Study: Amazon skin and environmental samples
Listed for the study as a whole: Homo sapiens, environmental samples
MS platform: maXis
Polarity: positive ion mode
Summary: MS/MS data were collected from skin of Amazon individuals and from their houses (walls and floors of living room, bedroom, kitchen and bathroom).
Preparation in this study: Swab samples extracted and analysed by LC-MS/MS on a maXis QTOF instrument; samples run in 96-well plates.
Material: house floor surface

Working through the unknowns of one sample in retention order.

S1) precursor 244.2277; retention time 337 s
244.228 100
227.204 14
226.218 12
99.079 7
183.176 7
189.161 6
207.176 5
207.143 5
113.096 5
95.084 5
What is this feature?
The ion is C14H30NO2+. This scan alone may not settle the call.

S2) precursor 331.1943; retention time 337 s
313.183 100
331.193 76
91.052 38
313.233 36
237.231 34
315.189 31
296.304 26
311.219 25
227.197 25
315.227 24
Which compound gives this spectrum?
Losses from the precursor: H2O to 313.183.

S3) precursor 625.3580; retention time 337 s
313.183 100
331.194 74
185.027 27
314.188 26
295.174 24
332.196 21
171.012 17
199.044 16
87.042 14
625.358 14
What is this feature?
Best ion formula, uncertain: C33H53O11+. This scan alone may not settle the call.

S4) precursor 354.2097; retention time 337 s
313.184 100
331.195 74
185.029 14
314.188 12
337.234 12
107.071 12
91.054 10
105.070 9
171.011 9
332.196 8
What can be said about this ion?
Fragments with one fitting formula: 107.071 C4H11O3+, 105.070 C8H9+, 91.054 C7H7+.

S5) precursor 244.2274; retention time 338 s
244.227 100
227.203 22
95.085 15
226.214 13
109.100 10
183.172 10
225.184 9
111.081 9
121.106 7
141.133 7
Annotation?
The ion is C14H30NO2+.

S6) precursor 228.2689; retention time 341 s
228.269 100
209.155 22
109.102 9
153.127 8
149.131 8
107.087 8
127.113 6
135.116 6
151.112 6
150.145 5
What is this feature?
Best ion formula, uncertain: C15H34N+.

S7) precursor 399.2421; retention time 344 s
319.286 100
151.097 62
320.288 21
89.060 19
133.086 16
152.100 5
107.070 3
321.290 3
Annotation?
Tentatively 2-[2-(2-dodecoxyethoxy)ethoxy]ethyl hydrogen sulfate, CCCCCCCCCCCCOCCOCCOCCOS(=O)(=O)O or a related isomer (C18H38O7S, [M+H]+). Likely class: Organic sulfuric acids and derivatives.
Assigned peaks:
- 89.060: C4H9O2+
- 133.086: C6H13O3+
- 151.097: C6H15O4+
- 319.286: C18H39O4+ loss of SO3
Possible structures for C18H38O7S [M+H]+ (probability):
- 2-[2-(2-dodecoxyethoxy)ethoxy]ethyl hydrogen sulfate, CCCCCCCCCCCCOCCOCCOCCOS(=O)(=O)O (0.56)
- not listed (0.44)

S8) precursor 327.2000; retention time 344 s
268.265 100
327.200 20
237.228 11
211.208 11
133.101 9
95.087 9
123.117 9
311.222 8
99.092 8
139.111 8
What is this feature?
Best ion formula, uncertain: C18H31O3S+. This scan alone may not settle the call. Much of the strong signal is not assigned to this ion.

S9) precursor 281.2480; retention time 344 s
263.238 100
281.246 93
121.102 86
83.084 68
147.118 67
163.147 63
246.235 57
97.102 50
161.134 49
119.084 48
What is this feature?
The ion is C18H33O2+. This scan alone may not settle the call.

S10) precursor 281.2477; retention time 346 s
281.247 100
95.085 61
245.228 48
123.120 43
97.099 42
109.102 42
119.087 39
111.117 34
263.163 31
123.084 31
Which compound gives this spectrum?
The ion is C18H33O2+.

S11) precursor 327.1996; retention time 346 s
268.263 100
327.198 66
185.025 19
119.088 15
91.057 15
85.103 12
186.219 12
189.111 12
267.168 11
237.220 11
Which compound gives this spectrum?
Best ion formula, uncertain: C18H31O3S+. This scan alone may not settle the call.

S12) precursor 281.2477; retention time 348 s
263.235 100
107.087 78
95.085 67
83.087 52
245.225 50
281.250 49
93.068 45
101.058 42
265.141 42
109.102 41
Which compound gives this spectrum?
Best ion formula, uncertain: C18H33O2+. This scan alone may not settle the call. Much of the strong signal is not assigned to this ion.

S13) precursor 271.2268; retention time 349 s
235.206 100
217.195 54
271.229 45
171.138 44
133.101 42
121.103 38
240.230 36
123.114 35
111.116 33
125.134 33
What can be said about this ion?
The ion is C16H31O3+.

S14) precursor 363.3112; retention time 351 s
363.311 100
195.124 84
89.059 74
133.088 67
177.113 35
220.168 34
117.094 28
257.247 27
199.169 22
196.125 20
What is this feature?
Likely formula C20H42O5 ([M+H]+, ion C20H43O5+). Much of the strong signal is not assigned to this ion.

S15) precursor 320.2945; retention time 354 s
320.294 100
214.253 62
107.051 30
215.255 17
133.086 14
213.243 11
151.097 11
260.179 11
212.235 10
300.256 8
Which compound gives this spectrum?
The ion is C21H38NO+.

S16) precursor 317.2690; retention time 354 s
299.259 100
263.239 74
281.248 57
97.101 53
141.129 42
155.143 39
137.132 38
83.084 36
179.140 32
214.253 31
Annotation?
The ion is C18H37O4+.

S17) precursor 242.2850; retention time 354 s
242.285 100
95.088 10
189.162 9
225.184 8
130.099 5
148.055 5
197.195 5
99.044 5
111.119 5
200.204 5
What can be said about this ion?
Best ion formula, uncertain: C16H36N+.

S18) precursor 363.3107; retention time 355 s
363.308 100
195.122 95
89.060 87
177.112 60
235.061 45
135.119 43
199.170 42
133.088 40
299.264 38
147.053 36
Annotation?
Best ion formula, uncertain: C20H43O5+. Much of the strong signal is not assigned to this ion.

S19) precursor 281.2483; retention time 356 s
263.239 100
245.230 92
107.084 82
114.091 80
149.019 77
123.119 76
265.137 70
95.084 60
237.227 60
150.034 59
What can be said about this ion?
The ion is C18H33O2+. Much of the strong signal is not assigned to this ion.

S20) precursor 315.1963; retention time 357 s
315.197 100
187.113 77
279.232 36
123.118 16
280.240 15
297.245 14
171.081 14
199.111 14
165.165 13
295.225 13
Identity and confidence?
The ion is C20H27O3+.

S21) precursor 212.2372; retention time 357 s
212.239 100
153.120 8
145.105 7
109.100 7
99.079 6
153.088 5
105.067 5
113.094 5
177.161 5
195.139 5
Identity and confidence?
Best ion formula, uncertain: C14H30N+. May be an in-source fragment.

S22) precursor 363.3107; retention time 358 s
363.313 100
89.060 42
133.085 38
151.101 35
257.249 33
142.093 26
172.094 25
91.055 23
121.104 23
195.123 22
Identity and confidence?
Best ion formula, uncertain: C20H43O5+. Much of the strong signal is not assigned to this ion.

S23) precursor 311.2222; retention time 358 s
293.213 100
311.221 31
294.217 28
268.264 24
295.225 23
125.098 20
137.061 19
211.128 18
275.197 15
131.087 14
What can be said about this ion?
Likely formula C18H30O4 ([M+H]+, ion C18H31O4+).

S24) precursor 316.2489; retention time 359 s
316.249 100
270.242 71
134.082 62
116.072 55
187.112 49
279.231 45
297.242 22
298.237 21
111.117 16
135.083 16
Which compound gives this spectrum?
The ion is C17H34NO4+.

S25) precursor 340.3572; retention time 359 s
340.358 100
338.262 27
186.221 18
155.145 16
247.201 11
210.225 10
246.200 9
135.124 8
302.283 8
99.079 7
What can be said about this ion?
Best ion formula, uncertain: C22H46NO+. This scan alone may not settle the call.

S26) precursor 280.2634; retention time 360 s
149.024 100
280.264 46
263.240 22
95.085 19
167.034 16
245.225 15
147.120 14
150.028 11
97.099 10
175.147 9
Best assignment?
Best ion formula, uncertain: C18H34NO+. Much of the strong signal is not assigned to this ion.

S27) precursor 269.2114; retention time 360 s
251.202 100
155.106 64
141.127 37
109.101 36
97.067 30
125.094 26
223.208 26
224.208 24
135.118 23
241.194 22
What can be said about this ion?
The ion is C16H29O3+.

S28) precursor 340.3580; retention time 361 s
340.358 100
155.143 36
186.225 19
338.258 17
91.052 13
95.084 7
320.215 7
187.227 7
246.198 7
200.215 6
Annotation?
Best ion formula, uncertain: C22H46NO+.

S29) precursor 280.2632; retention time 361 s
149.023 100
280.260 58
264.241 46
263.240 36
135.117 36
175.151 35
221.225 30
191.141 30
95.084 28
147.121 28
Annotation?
Fragments with one fitting formula: 135.117 C10H15+.

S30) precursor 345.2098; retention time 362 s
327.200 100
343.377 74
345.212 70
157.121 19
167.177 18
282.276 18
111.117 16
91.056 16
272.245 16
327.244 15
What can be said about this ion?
Losses from the precursor: H2O to 327.200. Fragments with one fitting formula: 111.117 C8H15+.

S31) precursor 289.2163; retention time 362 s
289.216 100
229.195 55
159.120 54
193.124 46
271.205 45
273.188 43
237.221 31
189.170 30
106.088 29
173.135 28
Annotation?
The ion is C19H29O2+. Much of the strong signal is not assigned to this ion.

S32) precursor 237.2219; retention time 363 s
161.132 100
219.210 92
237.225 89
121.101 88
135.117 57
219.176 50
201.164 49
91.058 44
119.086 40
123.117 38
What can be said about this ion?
Candidate ion formulas, none certain: C16H29O+ (score 0.83, explains 38%). Assuming C16H29O+: peaks explained: 219.210 C16H27+, 135.117 C10H15+, 123.117 C9H15+, 121.101 C9H13+, 119.086 C9H11+.

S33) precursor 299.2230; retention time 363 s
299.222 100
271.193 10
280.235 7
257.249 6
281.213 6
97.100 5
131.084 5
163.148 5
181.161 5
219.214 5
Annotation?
Best ion formula, uncertain: C17H31O4+. This ion alone may not settle the call.

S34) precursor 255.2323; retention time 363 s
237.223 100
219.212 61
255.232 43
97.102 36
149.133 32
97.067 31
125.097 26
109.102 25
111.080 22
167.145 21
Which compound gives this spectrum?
The ion is C16H31O2+.
